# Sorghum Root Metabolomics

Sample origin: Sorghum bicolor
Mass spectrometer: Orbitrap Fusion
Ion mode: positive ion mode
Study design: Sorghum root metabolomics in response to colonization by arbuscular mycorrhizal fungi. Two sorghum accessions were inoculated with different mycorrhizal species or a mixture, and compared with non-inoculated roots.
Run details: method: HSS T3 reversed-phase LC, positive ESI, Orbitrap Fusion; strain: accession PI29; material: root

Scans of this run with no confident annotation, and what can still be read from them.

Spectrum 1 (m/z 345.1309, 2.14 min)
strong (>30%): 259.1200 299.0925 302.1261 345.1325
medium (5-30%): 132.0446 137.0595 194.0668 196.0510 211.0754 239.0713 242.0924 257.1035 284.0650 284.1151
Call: Reads as calcium adduct ion (CaC11H26N2O6Na+).

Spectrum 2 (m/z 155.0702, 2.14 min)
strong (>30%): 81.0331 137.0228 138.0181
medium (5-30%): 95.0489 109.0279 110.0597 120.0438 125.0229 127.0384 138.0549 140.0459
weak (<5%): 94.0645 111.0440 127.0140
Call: Likely formula C8H10O3 ([M+H]+, ion C8H11O3+). Some main peaks are unassigned, so the spectrum may be mixed.

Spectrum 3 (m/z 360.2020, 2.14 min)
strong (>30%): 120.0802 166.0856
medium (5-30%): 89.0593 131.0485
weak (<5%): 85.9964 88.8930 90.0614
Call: Tentative formulas, best first: C17H30NO7+ 0.80. Assuming C17H30NO7+: fragments: 166.0856 C9H12NO2+, 131.0485 C9H7O+, 89.0593 C4H9O2+.
